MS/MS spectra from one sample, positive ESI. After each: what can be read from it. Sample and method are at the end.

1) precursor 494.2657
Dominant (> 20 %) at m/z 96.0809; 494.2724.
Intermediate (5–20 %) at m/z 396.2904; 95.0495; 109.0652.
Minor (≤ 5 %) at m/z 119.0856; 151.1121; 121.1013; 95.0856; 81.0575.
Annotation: Small ions: 109.0652 C7H9O+, 96.0809 C6H10N+, 95.0495 C6H7O+. tR 7.7 min.

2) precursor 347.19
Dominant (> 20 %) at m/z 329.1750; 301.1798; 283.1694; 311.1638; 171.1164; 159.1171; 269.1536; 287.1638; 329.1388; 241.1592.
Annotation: Unassigned. tR 7.3 min.

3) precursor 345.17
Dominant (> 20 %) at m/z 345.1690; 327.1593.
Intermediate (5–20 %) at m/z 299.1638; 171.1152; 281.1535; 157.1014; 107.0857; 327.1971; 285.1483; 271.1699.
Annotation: Small ions: 107.0857 C8H11+. tR 7.2 min.

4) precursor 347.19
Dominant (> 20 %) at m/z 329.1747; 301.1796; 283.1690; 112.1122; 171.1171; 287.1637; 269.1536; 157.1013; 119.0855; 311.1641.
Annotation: Likely calcium adduct ion: CaC16H34NO2Cl+. Estimated probability 0.64. tR 7.9 min.

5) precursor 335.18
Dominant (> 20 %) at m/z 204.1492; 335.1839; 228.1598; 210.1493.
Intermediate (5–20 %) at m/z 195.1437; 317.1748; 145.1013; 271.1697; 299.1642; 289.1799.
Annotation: No confident match or formula. tR 7.2 min.

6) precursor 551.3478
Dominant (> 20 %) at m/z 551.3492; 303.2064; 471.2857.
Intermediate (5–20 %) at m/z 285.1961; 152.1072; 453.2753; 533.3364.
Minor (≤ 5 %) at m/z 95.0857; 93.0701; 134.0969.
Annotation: Small ions: 152.1072 C9H14NO+, 134.0969 C9H12N+, 95.0857 C7H11+, 93.0701 C7H9+. tR 7.4 min.

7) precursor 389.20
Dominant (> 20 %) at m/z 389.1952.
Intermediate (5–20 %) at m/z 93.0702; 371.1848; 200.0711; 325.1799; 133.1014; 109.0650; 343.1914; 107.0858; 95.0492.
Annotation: Small ions: 109.0650 C7H9O+, 107.0858 C8H11+, 95.0492 C6H7O+, 93.0702 C7H9+. tR 7.7 min.

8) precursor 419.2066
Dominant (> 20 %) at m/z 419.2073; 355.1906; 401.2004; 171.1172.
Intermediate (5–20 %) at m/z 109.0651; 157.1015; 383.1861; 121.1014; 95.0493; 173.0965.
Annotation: Small ions: 171.1172 C13H15+, 121.1014 C9H13+, 109.0651 C7H9O+, 95.0493 C6H7O+. tR 7.1 min.

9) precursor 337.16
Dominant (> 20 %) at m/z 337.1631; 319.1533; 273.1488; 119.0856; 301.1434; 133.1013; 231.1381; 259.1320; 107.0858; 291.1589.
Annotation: Likely calcium adduct ion: CaC13H31NO4S+. Estimated probability 0.57. tR 7.2 min.

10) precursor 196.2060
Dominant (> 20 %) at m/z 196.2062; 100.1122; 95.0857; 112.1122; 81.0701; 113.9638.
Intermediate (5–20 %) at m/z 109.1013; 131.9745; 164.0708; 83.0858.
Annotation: Small ions: 112.1122 C7H14N+, 109.1013 C8H13+, 100.1122 C6H14N+, 95.0857 C7H11+, 83.0858 C6H11+, 81.0701 C6H9+. tR 7.2 min.

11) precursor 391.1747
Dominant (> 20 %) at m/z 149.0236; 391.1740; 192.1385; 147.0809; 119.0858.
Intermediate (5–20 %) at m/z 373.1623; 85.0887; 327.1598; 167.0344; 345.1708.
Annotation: Small ions: 119.0858 C9H11+. tR 7.2 min.

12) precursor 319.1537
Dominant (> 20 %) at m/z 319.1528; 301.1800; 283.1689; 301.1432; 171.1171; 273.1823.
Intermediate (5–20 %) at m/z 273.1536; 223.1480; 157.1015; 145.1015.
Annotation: Small ions: 171.1171 C13H15+. tR 7.9 min.

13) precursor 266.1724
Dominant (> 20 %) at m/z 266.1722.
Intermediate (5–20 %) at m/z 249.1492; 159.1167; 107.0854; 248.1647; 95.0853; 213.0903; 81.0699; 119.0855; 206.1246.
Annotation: Small ions: 95.0853 C7H11+, 81.0699 C6H9+. tR 7.3 min.

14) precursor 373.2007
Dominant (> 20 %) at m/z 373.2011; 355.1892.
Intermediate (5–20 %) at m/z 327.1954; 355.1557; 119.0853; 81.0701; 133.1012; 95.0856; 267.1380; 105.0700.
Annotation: Small ions: 119.0853 C9H11+, 105.0700 C8H9+, 95.0856 C7H11+, 81.0701 C6H9+. tR 7.7 min.

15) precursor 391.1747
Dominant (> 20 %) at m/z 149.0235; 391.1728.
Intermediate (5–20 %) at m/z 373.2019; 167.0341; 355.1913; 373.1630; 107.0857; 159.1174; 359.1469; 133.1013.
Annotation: Small ions: 107.0857 C8H11+. tR 7.7 min.

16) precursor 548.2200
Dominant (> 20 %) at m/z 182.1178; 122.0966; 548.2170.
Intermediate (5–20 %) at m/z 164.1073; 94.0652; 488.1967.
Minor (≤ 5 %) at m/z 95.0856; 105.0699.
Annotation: Small ions: 164.1073 C10H14NO+, 122.0966 C8H12N+, 94.0652 C6H8N+. tR 7.8 min.

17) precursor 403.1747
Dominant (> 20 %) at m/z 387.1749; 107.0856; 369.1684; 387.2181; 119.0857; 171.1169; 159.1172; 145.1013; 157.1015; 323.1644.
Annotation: Likely metal adduct ion. Estimated probability 0.54. tR 7.4 min.

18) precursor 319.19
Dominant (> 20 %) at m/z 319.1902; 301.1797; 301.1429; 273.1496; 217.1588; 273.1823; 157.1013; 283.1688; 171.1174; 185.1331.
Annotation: Small ions: 171.1174 C13H15+. tR 7.8 min.

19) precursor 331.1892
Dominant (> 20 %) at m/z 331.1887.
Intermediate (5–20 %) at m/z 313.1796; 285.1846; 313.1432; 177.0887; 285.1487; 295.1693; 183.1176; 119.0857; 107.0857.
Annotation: Small ions: 119.0857 C9H11+, 107.0857 C8H11+. tR 7.6 min.

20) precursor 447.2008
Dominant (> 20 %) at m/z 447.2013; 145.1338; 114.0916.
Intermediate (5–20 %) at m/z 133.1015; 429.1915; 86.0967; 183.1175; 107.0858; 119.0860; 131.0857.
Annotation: Small ions: 145.1338 C7H17N2O+, 131.0857 C10H11+, 119.0860 C9H11+, 114.0916 C6H12NO+, 107.0858 C8H11+, 86.0967 C5H12N+. Commonly read as 86.0967 (leucine or isoleucine immonium), though other structures fit. tR 7.3 min.

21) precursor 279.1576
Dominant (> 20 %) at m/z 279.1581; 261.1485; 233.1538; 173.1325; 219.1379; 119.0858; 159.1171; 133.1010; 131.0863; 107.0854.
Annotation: Small ions: 173.1325 C13H17+, 119.0858 C9H11+, 107.0854 C8H11+. tR 7.4 min.

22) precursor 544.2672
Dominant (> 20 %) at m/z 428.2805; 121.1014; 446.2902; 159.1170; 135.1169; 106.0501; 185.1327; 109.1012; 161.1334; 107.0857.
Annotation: Small ions: 135.1169 C10H15+, 121.1014 C9H13+, 109.1012 C8H13+, 107.0857 C8H11+, 106.0501 C3H8NO3+. tR 7.1 min.

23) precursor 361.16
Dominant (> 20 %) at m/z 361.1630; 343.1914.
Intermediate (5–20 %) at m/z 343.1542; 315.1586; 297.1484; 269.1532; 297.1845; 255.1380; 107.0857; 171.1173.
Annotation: Likely calcium adduct ion: CaC15H31NO4S+. Estimated probability 0.56. tR 7.4 min.

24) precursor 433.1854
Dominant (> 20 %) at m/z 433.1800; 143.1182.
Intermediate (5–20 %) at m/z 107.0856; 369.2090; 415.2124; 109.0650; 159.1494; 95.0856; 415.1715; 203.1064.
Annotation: Small ions: 159.1494 C8H19N2O+, 143.1182 C7H15N2O+, 109.0650 C7H9O+, 107.0856 C8H11+, 95.0856 C7H11+. tR 7.3 min.

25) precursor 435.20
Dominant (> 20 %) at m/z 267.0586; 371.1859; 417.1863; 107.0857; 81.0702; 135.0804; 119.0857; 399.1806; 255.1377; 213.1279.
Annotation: Small ions: 135.0804 C9H11O+, 119.0857 C9H11+, 107.0857 C8H11+, 81.0702 C6H9+. tR 7.2 min.

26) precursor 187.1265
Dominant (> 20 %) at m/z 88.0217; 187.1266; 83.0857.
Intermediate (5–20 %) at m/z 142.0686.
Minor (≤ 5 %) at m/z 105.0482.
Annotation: Small ions: 83.0857 C6H11+. tR 7.2 min.

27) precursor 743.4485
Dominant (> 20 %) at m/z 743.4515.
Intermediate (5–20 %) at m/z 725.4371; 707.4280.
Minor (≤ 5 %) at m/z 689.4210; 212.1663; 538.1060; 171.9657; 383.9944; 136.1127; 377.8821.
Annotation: Small ions: 136.1127 C9H14N+. tR 7.8 min.

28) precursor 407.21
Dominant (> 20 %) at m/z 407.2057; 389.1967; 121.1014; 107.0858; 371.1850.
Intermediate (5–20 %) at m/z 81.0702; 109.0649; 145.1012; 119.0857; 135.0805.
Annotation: Small ions: 135.0805 C9H11O+, 121.1014 C9H13+, 119.0857 C9H11+, 109.0649 C7H9O+, 107.0858 C8H11+, 81.0702 C6H9+. tR 7.6 min.

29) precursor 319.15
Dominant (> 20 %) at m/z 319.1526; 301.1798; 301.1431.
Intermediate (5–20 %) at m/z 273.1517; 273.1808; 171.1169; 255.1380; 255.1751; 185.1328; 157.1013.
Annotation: No annotation. tR 7.6 min.

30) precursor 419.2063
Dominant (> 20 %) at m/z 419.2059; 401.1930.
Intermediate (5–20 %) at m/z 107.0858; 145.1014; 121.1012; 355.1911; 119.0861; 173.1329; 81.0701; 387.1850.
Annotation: Small ions: 173.1329 C13H17+, 121.1012 C9H13+, 119.0861 C9H11+, 107.0858 C8H11+, 81.0701 C6H9+. tR 7.7 min.

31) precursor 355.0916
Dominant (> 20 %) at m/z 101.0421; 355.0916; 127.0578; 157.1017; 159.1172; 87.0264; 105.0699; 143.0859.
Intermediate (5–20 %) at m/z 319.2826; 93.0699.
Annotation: Small ions: 143.0859 C11H11+, 105.0699 C8H9+, 93.0699 C7H9+. tR 7.9 min.

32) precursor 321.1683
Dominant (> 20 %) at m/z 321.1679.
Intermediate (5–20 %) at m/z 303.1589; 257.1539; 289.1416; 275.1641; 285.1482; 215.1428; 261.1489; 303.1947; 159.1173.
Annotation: Unassigned. tR 7.6 min.

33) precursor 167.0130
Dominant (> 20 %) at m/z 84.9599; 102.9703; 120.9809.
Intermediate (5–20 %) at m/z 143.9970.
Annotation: Likely inorganic or metal-containing ion. Estimated probability 0.80. tR 7.7 min.

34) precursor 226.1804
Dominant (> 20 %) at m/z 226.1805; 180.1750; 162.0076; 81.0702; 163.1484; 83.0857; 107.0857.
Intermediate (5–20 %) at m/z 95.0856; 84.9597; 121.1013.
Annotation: Small ions: 163.1484 C12H19+, 121.1013 C9H13+, 107.0857 C8H11+, 95.0856 C7H11+, 83.0857 C6H11+, 81.0702 C6H9+. tR 7.3 min.

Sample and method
Source given for the study: environmental samples
Mass spectrometer: Q Exactive
Run details: latitude and longitude as deposited: 34.85 N, 121.48 W; method: C18 reverse phase, positive ESI, Q Exactive; extract: PPL solid-phase extraction, methanol elution; material: seawater dissolved organic matter
Title: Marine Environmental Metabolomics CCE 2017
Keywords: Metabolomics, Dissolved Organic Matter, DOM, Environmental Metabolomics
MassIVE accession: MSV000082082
